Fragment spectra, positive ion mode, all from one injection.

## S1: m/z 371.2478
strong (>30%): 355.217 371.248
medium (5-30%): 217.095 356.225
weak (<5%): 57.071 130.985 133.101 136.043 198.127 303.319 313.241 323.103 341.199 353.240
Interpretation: The ion is C26H31N2+. This scan alone may not settle the call. It comes off at 5.4 min.
Assigned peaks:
- 133.101 = C10H13+
- 355.217 = C25H27N2+
- 371.248 = C26H31N2+ precursor

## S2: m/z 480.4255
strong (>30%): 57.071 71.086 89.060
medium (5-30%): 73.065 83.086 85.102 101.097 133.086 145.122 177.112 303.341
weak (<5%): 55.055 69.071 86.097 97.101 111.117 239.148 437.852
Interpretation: [M+NH4]+ of C26H54O6; a weak lead is CCCCCCCCCCCCOCCOCCOCCOCCOCCOCCCC or something close to it. It comes off at 5.8 min.
Assigned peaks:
- 57.071 = C4H9+
- 71.086 = C5H11+
- 73.065 = C4H9O+
- 83.086 = C6H11+
- 85.102 = C6H13+
- 97.101 = C7H13+
- 101.097 = C6H13O+
- 145.122 = C8H17O2+
Ranked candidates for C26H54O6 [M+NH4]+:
- CCCCCCCCCCCCOCCOCCOCCOCCOCCOCCCC 0.67
- other 0.33

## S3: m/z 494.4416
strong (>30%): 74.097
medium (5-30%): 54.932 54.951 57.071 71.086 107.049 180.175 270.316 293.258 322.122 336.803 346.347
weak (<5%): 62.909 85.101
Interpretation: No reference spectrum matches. No formula scored well. By mass alone: 107.049 C7H7O+, 74.097 C4H12N+, 71.086 C5H11+, 57.071 C4H9+. It comes off at 5.4 min.

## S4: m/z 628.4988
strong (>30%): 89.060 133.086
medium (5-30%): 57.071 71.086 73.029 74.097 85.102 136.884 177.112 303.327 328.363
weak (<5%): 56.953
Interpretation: Ion formula probably C32H70NO10+. Class: Organooxygen compounds. It comes off at 5.5 min.
Assigned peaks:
- 57.071 = C4H9+
- 71.086 = C5H11+
- 73.029 = C3H5O2+
- 85.102 = C6H13+
- 89.060 = C4H9O2+
- 133.086 = C6H13O3+
- 177.112 = C8H17O4+

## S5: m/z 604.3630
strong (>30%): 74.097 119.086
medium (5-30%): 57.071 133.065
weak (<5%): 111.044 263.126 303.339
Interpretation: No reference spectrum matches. Candidate ion formulas, none certain: C37H50NO6+, score 0.66. Assuming C37H50NO6+: peaks explained: 133.065 C9H9O+, 119.086 C9H11+, 74.097 C4H12N+, 57.071 C4H9+. It comes off at 5.5 min.

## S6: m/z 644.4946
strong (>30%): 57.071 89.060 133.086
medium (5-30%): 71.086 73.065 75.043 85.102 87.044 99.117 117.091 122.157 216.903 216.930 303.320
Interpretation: [M+NH4]+ of C32H66O11; a weak lead is CCCCCCCCCCCCOCCOCCOCCOCCOCCOCCOCCOCCOCCOCCO or something close to it. It comes off at 5.3 min.
Assigned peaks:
- 57.071 = C4H9+
- 71.086 = C5H11+
- 73.065 = C4H9O+
- 75.043 = C3H7O2+
- 85.102 = C6H13+
- 87.044 = C4H7O2+
- 89.060 = C4H9O2+
- 99.117 = C7H15+
- 117.091 = C6H13O2+
- 133.086 = C6H13O3+
Ranked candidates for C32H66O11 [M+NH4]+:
- CCCCCCCCCCCCOCCOCCOCCOCCOCCOCCOCCOCCOCCOCCO 0.51
- other 0.49

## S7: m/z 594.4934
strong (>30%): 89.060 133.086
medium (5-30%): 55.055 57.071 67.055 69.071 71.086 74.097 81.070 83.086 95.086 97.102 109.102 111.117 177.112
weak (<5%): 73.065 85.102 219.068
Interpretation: [M+NH4]+ of C32H64O8; a weak lead is CCCCCCCCC=CCCCCCCCCOCCOCCOCCOCCOCCOCCOCCO or something close to it. Class: Organooxygen compounds. It comes off at 5.8 min.
Assigned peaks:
- 55.055 = C4H7+
- 57.071 = C4H9+
- 67.055 = C5H7+
- 69.071 = C5H9+
- 71.086 = C5H11+
- 81.070 = C6H9+
- 83.086 = C6H11+
- 85.102 = C6H13+
- 95.086 = C7H11+
- 97.102 = C7H13+
- 109.102 = C8H13+
- 111.117 = C8H15+
Ranked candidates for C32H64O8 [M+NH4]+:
- CCCCCCCCC=CCCCCCCCCOCCOCCOCCOCCOCCOCCOCCO 0.61
- other 0.39

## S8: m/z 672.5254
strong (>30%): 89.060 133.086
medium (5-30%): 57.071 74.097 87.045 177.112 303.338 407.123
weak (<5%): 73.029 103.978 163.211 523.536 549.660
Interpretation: [M+NH4]+ of C34H70O11; probably CCCCCCCCCCCCCCOCCOCCOCCOCCOCCOCCOCCOCCOCCOCCO or a near isomer. Class: Organooxygen compounds. It comes off at 5.5 min.
Assigned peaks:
- 57.071 = C4H9+
- 87.045 = C4H7O2+
- 89.060 = C4H9O2+
- 133.086 = C6H13O3+
- 177.112 = C8H17O4+
Ranked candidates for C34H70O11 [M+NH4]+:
- CCCCCCCCCCCCCCOCCOCCOCCOCCOCCOCCOCCOCCOCCOCCO 0.73
- other 0.27

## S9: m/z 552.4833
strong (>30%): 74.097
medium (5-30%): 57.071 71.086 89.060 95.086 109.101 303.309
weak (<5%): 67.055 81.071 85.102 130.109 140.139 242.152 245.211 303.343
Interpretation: Ion formula probably C30H66NO7+. This spectrum alone may not be enough to confirm it. It comes off at 5.5 min.
Assigned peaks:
- 57.071 = C4H9+
- 67.055 = C5H7+
- 71.086 = C5H11+
- 85.102 = C6H13+
- 95.086 = C7H11+
- 109.101 = C8H13+

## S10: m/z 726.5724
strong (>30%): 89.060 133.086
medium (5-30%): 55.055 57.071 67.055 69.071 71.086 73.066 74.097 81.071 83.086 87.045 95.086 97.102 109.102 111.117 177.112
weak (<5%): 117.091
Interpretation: [M+NH4]+ of C38H76O11; a weak lead is CCCCCCCCC=CCCCCCCCCOCCOCCOCCOCCOCCOCCOCCOCCOCCOCCO or something close to it. It comes off at 5.8 min.
Assigned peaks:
- 55.055 = C4H7+
- 57.071 = C4H9+
- 67.055 = C5H7+
- 69.071 = C5H9+
- 71.086 = C5H11+
- 73.066 = C4H9O+
- 81.071 = C6H9+
- 83.086 = C6H11+
- 87.045 = C4H7O2+
- 95.086 = C7H11+
- 97.102 = C7H13+
- 109.102 = C8H13+
- 111.117 = C8H15+
- 117.091 = C6H13O2+
Ranked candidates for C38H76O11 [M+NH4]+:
- CCCCCCCCC=CCCCCCCCCOCCOCCOCCOCCOCCOCCOCCOCCOCCOCCO 0.62
- other 0.38

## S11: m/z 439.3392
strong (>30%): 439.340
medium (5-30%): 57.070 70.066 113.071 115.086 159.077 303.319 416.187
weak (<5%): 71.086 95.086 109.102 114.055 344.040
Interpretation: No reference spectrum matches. Candidate ion formulas, none certain: C22H43N6O3+, score 0.31. By mass alone: 159.077 C6H11N2O3+, 114.055 C5H8NO2+, 113.071 C5H9N2O+, 95.086 C7H11+, 70.066 C4H8N+, 57.070 C4H9+. Possible markers: 70.066 (proline immonium). It comes off at 5.5 min.

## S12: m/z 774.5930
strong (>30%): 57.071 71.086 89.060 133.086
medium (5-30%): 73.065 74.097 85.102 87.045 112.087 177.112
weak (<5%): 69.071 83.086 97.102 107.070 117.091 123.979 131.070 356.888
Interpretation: Ion formula probably C39H84NO13+. It comes off at 5.6 min.
Assigned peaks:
- 57.071 = C4H9+
- 71.086 = C5H11+
- 73.065 = C4H9O+
- 83.086 = C6H11+
- 85.102 = C6H13+
- 87.045 = C4H7O2+
- 89.060 = C4H9O2+
- 107.070 = C4H11O3+
- 117.091 = C6H13O2+
- 131.070 = C6H11O3+
- 133.086 = C6H13O3+
- 177.112 = C8H17O4+

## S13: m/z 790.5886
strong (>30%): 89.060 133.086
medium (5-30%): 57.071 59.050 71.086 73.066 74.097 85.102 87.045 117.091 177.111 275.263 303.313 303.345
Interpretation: Likely formula C39H80O14 ([M+NH4]+, ion C39H84NO14+). Class: Organooxygen compounds. It comes off at 5.4 min.
Assigned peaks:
- 57.071 = C4H9+
- 59.050 = C3H7O+
- 71.086 = C5H11+
- 73.066 = C4H9O+
- 85.102 = C6H13+
- 87.045 = C4H7O2+
- 89.060 = C4H9O2+
- 117.091 = C6H13O2+
- 133.086 = C6H13O3+
Ranked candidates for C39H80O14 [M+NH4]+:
- CCCCCCCCCCCCCOCCOCCOCCOCCOCCOCCOCCOCCOCCOCCOCCOCCOCCO 0.26
- CC(C)CCCCCCCCCCOCCOCCOCCOCCOCCOCCOCCOCCOCCOCCOCCOCCOCCO 0.05
- other 0.69

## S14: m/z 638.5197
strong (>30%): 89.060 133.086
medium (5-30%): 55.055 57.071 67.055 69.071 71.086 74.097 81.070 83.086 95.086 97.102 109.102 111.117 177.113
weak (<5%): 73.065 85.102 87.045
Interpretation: [M+NH4]+ of C34H68O9; a weak lead is CCCCCCCCC=CCCCCCCCCOCCOCCOCCOCCOCCOCCOCCOCCO or something close to it. It comes off at 5.8 min.
Assigned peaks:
- 55.055 = C4H7+
- 57.071 = C4H9+
- 67.055 = C5H7+
- 69.071 = C5H9+
- 71.086 = C5H11+
- 73.065 = C4H9O+
- 81.070 = C6H9+
- 83.086 = C6H11+
- 85.102 = C6H13+
- 87.045 = C4H7O2+
- 95.086 = C7H11+
- 97.102 = C7H13+
- 109.102 = C8H13+
- 111.117 = C8H15+
Ranked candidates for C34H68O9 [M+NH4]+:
- CCCCCCCCC=CCCCCCCCCOCCOCCOCCOCCOCCOCCOCCOCCO 0.53
- CCCCCCCCC=CCCCCCCCCC(O)COCCOCCOCCOCCOCCOCCOCCO 0.06
- other 0.41

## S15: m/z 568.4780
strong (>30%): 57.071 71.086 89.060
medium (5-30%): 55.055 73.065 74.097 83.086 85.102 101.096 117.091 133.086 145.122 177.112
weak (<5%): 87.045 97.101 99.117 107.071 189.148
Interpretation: [M+NH4]+ of C30H62O8; a weak lead is CCCCCCCCCCCCOCCOCCOCCOCCOCCOCCOCCOCCCC or something close to it. It comes off at 5.7 min.
Assigned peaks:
- 55.055 = C4H7+
- 57.071 = C4H9+
- 71.086 = C5H11+
- 73.065 = C4H9O+
- 83.086 = C6H11+
- 85.102 = C6H13+
- 101.096 = C6H13O+
- 117.091 = C6H13O2+
- 145.122 = C8H17O2+
Ranked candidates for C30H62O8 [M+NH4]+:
- CCCCCCCCCCCCOCCOCCOCCOCCOCCOCCOCCOCCCC 0.61
- other 0.39

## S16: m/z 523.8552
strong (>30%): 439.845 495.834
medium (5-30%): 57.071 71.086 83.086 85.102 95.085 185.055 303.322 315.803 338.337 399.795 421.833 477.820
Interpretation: Reads as inorganic or metal-containing ion. It comes off at 5.4 min.

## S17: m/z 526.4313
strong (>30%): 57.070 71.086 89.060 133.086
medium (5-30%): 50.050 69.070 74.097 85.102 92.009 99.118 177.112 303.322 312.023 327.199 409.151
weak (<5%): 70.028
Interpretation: [M+NH4]+ of C27H56O8; a weak lead is CCCCCCCCCCCCCOCCOCCOCCOCCOCCOCCOCCO or something close to it. It comes off at 5.4 min.
Assigned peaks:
- 57.070 = C4H9+
- 69.070 = C5H9+
- 71.086 = C5H11+
- 85.102 = C6H13+
- 99.118 = C7H15+
Ranked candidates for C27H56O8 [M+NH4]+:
- CCCCCCCCCCCCCOCCOCCOCCOCCOCCOCCOCCO 0.69
- CC(C)CCCCCCCCCCOCCOCCOCCOCCOCCOCCOCCO 0.04
- other 0.27

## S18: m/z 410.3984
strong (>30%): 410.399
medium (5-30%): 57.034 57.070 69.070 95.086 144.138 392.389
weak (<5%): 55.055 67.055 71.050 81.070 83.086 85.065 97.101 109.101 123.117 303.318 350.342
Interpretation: Likely formula C26H51NO2 ([M+H]+, ion C26H52NO2+). It comes off at 5.7 min.
Assigned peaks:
- 55.055 = C4H7+
- 57.034 = C3H5O+
- 57.070 = C4H9+
- 67.055 = C5H7+
- 69.070 = C5H9+
- 71.050 = C4H7O+
- 81.070 = C6H9+
- 83.086 = C6H11+
- 85.065 = C5H9O+
- 95.086 = C7H11+
- 97.101 = C7H13+
- 109.101 = C8H13+
- 123.117 = C9H15+
- 144.138 = C8H18NO+
- 350.342 = C23H44NO+
- 392.389 = C26H50NO+
- 410.399 = C26H52NO2+ precursor

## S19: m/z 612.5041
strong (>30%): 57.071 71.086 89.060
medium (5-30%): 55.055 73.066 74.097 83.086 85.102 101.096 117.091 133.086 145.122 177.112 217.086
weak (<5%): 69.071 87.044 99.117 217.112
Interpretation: [M+NH4]+ of C32H66O9; a weak lead is CCCCCCCCCCCCOCCOCCOCCOCCOCCOCCOCCOCCOCCCC or something close to it. It comes off at 5.7 min.
Assigned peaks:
- 55.055 = C4H7+
- 57.071 = C4H9+
- 71.086 = C5H11+
- 73.066 = C4H9O+
- 83.086 = C6H11+
- 85.102 = C6H13+
- 87.044 = C4H7O2+
- 101.096 = C6H13O+
- 117.091 = C6H13O2+
- 145.122 = C8H17O2+
Ranked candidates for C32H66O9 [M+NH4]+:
- CCCCCCCCCCCCOCCOCCOCCOCCOCCOCCOCCOCCOCCCC 0.66
- CCCCCCCCCCCCCCCCOCCOCCOCCOCCOCCOCCOCCOCCO 0.04
- other 0.30

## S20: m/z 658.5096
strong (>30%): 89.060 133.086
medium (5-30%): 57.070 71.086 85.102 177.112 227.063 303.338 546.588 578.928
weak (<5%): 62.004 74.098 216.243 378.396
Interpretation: [M+NH4]+ of C33H68O11; a weak lead is C13-Alcohol-10-ethoxylate, CCCCCCCCCCCCCOCCOCCOCCOCCOCCOCCOCCOCCOCCOCCO or something close to it. It comes off at 5.4 min.
Assigned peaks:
- 57.070 = C4H9+
- 71.086 = C5H11+
- 85.102 = C6H13+
- 89.060 = C4H9O2+
- 133.086 = C6H13O3+
- 177.112 = C8H17O4+
Ranked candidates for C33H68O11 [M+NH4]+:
- C13-Alcohol-10-ethoxylate, CCCCCCCCCCCCCOCCOCCOCCOCCOCCOCCOCCOCCOCCOCCO 0.52
- CC(C)CCCCCCCCCCOCCOCCOCCOCCOCCOCCOCCOCCOCCOCCO 0.05
- other 0.43

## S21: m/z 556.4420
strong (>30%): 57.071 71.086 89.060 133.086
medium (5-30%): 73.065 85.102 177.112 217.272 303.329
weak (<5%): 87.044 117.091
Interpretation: [M+NH4]+ of C28H58O9; probably Octaethylene glycol monododecyl ether, CCCCCCCCCCCCOCCOCCOCCOCCOCCOCCOCCOCCO or a near isomer. Class: Organooxygen compounds. It comes off at 5.3 min.
Assigned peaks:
- 57.071 = C4H9+
- 71.086 = C5H11+
- 73.065 = C4H9O+
- 85.102 = C6H13+
- 87.044 = C4H7O2+
- 89.060 = C4H9O2+
- 133.086 = C6H13O3+
- 177.112 = C8H17O4+
Ranked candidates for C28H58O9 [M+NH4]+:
- Octaethylene glycol monododecyl ether, CCCCCCCCCCCCOCCOCCOCCOCCOCCOCCOCCOCCO 0.74
- other 0.26

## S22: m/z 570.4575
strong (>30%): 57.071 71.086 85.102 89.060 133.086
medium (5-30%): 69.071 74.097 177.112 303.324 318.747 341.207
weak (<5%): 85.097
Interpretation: [M+NH4]+ of C29H60O9; a weak lead is CCCCCCCCCCCCCOCCOCCOCCOCCOCCOCCOCCOCCO or something close to it. Class: Organooxygen compounds. It comes off at 5.4 min.
Assigned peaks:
- 57.071 = C4H9+
- 69.071 = C5H9+
- 71.086 = C5H11+
- 85.102 = C6H13+
- 89.060 = C4H9O2+
- 133.086 = C6H13O3+
- 177.112 = C8H17O4+
Ranked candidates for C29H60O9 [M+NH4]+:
- CCCCCCCCCCCCCOCCOCCOCCOCCOCCOCCOCCOCCO 0.52
- CC(C)CCCCCCCCCCOCCOCCOCCOCCOCCOCCOCCOCCO 0.05
- CCCCCCCCCCCC(C)OCCOCCOCCOCCOCCOCCOCCOCCO 0.04
- other 0.39

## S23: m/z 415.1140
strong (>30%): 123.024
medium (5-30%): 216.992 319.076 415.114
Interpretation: Likely formula C26H16F2O3 ([M+H]+, ion C26H17F2O3+). It comes off at 5.3 min.
Assigned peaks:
- 123.024 = C7H4FO+
- 415.114 = C26H17F2O3+ precursor
Ranked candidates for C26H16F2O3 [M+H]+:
- O=C(c1ccc(F)cc1)c1ccc(Oc2ccc(C(=O)c3ccc(F)cc3)cc2)cc1 0.46
- O=C(c1ccc(Oc2ccc(C(=O)c3ccccc3F)cc2)cc1)c1ccccc1F 0.07
- O=C(c1ccc(Oc2ccc(C(=O)c3cccc(F)c3)cc2)cc1)c1cccc(F)c1 0.06
- other 0.41

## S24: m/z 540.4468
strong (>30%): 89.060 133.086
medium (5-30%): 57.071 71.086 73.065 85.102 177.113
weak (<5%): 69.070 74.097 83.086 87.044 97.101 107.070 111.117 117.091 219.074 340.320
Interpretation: [M+NH4]+ of C28H58O8; a weak lead is CCCCCCCCCCCCCCOCCOCCOCCOCCOCCOCCOCCO or something close to it. It comes off at 5.6 min.
Assigned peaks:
- 57.071 = C4H9+
- 71.086 = C5H11+
- 73.065 = C4H9O+
- 85.102 = C6H13+
Ranked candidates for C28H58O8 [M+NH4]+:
- CCCCCCCCCCCCCCOCCOCCOCCOCCOCCOCCOCCO 0.61
- other 0.39

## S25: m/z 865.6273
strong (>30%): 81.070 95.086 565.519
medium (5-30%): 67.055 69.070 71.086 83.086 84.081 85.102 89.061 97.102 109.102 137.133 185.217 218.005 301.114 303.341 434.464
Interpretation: Ion formula probably C42H90NO16+. What was isolated is the M+1 isotope of that ion. It comes off at 5.4 min.

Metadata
Organism: Staphylococcus
Acquired on: Q Exactive HF
Study design: Butanol-extracted peptides from bacterial culture supernatants of Staphylococcus were analysed by non-targeted LC-MS/MS. The design includes heterologous expression of an antimicrobial peptide gene cluster and knockouts of individual cluster genes, plus cultures in different media.
Preparation in this study: Butanol extraction of culture supernatant; LC-MS/MS on Q Exactive HF.
Medium: TSB
Dataset: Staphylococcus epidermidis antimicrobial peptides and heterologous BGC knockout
Tags: Antimicrobial Peptides, Non-targeted Metabolomics
